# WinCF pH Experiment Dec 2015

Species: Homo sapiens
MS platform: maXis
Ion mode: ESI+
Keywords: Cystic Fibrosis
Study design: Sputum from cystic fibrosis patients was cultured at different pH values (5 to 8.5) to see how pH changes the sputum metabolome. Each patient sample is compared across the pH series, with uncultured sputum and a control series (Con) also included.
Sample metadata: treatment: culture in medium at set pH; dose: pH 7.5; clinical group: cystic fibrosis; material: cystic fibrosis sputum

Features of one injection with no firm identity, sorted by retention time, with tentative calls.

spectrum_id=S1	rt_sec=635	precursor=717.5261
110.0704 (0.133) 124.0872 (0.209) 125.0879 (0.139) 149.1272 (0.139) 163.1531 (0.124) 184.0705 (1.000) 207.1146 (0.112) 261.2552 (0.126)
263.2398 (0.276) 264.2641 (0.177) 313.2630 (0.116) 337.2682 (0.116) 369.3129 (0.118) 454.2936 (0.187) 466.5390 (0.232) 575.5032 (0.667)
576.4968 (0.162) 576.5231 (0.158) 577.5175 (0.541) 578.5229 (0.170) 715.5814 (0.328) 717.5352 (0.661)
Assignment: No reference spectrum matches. Formula: undetermined. Small ions: 149.1272 C6H17N2O2+, 110.0704 C5H8N3+.

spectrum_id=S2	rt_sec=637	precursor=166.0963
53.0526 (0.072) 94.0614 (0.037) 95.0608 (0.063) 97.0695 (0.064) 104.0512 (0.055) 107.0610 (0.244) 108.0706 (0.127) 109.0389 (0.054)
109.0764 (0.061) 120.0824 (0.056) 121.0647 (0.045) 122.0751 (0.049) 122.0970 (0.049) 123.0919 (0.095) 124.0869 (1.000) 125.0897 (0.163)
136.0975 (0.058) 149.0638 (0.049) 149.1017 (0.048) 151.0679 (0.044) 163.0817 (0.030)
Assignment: Ion C8H12N3O+, likely [M+H]+ of C8H11N3O; structure open. This scan alone may not settle the call.
Annotated peaks: 95.0608 C5H7N2+ (loss of C3H5NO); 107.0610 C6H7N2+ (loss of C2H5NO); 109.0389 C5H5N2O+ (loss of C3H7N); 123.0919 C7H11N2+ (loss of HNCO); 124.0869 C6H10N3+ (loss of C2H2O)

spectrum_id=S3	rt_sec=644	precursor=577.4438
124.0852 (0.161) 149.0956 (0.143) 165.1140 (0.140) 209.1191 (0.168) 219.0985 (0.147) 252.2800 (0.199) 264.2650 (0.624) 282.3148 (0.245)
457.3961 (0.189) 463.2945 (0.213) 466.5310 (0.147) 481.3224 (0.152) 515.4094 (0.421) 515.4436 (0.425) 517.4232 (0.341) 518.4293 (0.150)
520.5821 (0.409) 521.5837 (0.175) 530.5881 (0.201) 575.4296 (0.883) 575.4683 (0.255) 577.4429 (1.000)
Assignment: Ion formula probably C35H61O6+. This scan alone may not settle the call.

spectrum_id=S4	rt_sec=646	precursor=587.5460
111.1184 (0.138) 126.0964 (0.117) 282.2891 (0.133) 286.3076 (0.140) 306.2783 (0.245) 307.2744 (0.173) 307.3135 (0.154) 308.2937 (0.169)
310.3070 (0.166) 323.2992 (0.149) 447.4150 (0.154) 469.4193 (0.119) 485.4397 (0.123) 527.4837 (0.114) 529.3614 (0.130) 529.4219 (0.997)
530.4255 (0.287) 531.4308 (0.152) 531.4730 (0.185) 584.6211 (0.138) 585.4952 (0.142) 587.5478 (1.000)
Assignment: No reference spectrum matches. Formula: undetermined.

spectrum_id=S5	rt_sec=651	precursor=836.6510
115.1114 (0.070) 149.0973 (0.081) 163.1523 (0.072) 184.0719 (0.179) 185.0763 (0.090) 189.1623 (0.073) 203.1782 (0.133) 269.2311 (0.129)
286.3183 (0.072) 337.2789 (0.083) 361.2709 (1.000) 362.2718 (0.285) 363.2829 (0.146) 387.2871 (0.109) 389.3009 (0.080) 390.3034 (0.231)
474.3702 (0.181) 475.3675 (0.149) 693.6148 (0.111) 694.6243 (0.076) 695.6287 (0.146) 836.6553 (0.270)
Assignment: Ion formula probably C49H91NO7P+. Likely class: Glycerophospholipids.
Annotated peaks: 115.1114 C7H15O+; 189.1623 C14H21+; 203.1782 C15H23+; 361.2709 C23H37O3+; 387.2871 C25H39O3+; 389.3009 C25H41O3+; 474.3702 C26H53NO4P+; 694.6243 C43H85NO3P+; 695.6287 C47H83O3+; 836.6553 C49H91NO7P+ precursor

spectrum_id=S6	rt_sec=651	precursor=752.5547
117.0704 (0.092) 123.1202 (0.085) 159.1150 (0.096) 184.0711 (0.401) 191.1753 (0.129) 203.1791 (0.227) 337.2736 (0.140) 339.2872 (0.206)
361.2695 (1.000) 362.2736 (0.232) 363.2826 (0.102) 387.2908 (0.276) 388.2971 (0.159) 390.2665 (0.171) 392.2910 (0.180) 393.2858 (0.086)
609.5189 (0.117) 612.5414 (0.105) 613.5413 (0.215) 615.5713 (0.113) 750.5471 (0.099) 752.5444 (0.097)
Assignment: Composition C43H79NO7P+; not identified further. Likely class: Glycerophospholipids.
Annotated peaks: 117.0704 C9H9+; 203.1791 C15H23+; 337.2736 C21H37O3+; 339.2872 C21H39O3+; 612.5414 C37H75NO3P+; 615.5713 C41H75O3+

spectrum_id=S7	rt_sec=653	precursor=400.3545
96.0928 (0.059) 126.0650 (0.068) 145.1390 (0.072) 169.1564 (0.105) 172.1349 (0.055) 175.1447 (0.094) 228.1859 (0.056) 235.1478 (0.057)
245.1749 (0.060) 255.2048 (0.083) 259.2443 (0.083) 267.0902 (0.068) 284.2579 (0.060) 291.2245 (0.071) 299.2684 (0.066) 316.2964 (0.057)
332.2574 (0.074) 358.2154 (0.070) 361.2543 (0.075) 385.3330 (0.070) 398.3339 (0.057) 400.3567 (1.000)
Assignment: Ion formula probably C27H46NO+. This scan alone may not settle the call.

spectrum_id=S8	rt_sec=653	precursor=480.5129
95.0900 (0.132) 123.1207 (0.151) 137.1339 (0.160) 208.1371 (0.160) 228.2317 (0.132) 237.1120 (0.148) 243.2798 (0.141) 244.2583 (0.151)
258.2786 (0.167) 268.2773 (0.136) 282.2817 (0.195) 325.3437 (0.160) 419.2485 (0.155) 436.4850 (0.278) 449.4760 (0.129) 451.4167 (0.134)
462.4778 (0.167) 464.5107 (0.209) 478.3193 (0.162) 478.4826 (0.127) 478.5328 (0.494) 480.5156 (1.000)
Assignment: Ion formula probably C32H66NO+. This scan alone may not settle the call. Much of the strong signal is not assigned to this ion.

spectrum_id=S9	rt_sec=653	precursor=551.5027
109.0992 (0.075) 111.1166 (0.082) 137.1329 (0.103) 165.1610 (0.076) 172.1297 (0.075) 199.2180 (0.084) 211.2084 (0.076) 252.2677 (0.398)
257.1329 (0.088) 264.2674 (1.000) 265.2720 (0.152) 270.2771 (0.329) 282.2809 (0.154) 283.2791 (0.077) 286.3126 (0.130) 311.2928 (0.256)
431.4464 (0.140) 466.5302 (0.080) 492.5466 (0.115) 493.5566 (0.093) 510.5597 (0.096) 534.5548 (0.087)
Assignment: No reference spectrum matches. Formula: undetermined. Small ions: 137.1329 C10H17+, 111.1166 C8H15+.

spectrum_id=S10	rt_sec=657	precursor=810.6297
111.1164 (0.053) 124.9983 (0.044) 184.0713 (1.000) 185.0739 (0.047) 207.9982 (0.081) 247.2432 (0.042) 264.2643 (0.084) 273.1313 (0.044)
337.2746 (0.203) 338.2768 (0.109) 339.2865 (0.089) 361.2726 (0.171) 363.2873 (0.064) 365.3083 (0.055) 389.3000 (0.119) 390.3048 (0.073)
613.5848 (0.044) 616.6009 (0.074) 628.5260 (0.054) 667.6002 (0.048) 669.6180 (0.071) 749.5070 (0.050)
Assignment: Ion formula probably C47H89NO7P+. Likely class: Glycerophospholipids.
Annotated peaks: 111.1164 C8H15+; 124.9983 C2H6O4P+; 339.2865 C21H39O3+; 361.2726 C23H37O3+; 363.2873 C23H39O3+; 616.6009 C41H78NO2+; 628.5260 C40H70NO4+; 667.6002 C45H79O3+; 669.6180 C45H81O3+

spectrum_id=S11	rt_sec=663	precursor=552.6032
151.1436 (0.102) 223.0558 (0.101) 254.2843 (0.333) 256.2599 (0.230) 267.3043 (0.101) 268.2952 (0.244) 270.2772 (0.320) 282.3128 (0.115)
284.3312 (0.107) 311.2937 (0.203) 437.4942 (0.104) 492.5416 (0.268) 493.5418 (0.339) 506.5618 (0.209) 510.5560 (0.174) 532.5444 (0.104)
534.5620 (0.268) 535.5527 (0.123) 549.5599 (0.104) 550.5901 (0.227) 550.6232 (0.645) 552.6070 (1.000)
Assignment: Ion formula probably C37H78NO+. This scan alone may not settle the call.

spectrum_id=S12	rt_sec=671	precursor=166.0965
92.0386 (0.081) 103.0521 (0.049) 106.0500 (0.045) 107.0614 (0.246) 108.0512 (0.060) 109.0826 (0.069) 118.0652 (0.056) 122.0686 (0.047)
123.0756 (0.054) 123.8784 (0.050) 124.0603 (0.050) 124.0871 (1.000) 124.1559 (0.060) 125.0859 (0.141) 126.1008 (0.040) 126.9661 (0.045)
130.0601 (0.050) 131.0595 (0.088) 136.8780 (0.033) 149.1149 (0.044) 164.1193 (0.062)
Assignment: Ion C8H12N3O+, likely [M+H]+ of C8H11N3O; structure open. This scan alone may not settle the call.
Annotated peaks: 124.0871 C6H10N3+ (loss of C2H2O); 131.0595 C8H7N2+ (loss of H2O + NH3)

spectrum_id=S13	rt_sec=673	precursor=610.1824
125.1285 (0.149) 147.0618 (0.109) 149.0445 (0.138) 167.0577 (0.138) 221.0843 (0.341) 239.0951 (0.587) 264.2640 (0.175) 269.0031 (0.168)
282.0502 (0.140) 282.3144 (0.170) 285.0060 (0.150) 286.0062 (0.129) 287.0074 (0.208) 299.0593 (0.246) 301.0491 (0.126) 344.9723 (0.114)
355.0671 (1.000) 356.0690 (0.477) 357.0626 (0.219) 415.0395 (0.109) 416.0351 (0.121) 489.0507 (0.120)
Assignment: Likely siloxane background ion. This scan alone may not settle the call.

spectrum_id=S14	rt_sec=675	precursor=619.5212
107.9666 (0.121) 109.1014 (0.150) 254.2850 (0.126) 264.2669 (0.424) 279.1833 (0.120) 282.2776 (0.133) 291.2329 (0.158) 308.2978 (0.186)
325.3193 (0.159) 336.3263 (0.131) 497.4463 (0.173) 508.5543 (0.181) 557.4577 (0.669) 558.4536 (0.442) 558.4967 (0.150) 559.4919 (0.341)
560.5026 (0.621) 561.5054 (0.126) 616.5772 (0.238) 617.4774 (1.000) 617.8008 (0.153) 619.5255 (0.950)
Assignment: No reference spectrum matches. Formula: undetermined. Small ions: 109.1014 C8H13+.

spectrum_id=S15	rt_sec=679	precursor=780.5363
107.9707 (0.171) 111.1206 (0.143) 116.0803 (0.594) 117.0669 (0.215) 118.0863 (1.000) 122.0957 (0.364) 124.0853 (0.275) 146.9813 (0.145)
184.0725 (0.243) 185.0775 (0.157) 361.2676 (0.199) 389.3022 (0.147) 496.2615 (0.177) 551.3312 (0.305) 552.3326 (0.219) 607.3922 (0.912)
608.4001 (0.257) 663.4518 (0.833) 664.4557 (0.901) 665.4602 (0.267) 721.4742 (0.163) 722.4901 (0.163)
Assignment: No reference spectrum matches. Formula: undetermined. Small ions: 122.0957 C8H12N+, 118.0863 C5H12NO2+, 116.0803 C4H10N3O+.

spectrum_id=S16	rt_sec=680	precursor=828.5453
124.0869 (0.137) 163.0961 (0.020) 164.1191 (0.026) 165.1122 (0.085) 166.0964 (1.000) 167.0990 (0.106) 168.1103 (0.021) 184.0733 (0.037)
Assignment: Tentatively the lipid PC 38:6 (C46H80NO8P, [M+Na]+). This ion alone may not settle the call.
Annotated peaks: 165.1122 C7H17O4+

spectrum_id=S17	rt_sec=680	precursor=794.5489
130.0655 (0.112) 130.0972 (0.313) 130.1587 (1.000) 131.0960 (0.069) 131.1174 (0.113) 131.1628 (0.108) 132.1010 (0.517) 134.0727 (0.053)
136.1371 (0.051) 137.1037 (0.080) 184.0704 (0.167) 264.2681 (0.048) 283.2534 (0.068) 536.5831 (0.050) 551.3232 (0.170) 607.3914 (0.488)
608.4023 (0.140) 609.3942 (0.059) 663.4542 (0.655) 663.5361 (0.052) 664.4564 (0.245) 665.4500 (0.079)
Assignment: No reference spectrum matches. Formula: undetermined. Small ions: 130.1587 C8H20N+, 130.0655 C9H8N+.

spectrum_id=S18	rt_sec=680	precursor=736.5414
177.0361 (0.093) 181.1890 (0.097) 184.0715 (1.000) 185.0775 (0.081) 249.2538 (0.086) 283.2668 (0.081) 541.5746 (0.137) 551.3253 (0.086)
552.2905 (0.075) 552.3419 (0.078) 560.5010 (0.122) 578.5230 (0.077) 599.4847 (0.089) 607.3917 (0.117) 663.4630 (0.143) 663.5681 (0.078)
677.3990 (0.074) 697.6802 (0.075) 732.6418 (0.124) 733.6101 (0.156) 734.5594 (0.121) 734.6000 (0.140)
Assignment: Tentatively the lipid PS O-33:0 (C39H78NO9P, [M+H]+). This scan alone may not settle the call.
Annotated peaks: 560.5010 C36H66NO3+; 578.5230 C33H73NO4P+; 607.3917 C31H60O9P+

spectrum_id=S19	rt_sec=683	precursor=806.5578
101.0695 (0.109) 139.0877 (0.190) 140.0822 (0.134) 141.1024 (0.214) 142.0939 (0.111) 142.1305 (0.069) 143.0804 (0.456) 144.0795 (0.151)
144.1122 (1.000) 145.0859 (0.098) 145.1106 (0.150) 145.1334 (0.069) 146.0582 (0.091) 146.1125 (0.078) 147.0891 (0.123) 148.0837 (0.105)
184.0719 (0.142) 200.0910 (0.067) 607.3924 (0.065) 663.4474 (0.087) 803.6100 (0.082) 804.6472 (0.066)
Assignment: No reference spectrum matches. Formula: undetermined. Small ions: 145.0859 C7H13O3+, 143.0804 C6H11N2O2+, 141.1024 C7H13N2O+, 101.0695 C4H9N2O+.

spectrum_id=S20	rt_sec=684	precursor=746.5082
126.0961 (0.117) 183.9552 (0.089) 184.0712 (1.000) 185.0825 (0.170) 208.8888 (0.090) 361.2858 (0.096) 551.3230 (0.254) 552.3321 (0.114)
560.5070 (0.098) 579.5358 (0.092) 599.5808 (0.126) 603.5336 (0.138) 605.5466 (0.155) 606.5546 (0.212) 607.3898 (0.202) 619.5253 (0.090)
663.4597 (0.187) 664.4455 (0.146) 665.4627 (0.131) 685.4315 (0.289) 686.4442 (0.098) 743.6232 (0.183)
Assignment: Ion formula probably C43H73NO7P+.

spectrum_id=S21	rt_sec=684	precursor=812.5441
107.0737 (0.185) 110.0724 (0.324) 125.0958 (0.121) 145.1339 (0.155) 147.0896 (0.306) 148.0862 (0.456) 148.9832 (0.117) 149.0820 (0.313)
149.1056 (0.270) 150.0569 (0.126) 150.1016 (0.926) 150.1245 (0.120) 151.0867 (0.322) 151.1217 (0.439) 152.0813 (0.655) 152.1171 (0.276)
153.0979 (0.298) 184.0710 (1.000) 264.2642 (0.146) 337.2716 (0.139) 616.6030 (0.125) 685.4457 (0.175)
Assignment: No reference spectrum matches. Formula: undetermined. Small ions: 152.1171 C8H14N3+, 145.1339 C7H17N2O+.

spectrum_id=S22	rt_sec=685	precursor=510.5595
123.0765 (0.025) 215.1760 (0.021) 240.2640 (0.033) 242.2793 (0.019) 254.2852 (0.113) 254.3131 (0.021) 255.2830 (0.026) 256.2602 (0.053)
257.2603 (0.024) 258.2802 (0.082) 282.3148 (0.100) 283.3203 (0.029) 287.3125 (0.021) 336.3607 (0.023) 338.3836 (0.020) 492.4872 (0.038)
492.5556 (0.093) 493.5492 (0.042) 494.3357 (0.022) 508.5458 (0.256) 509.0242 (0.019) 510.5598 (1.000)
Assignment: Ion formula probably C34H72NO+.
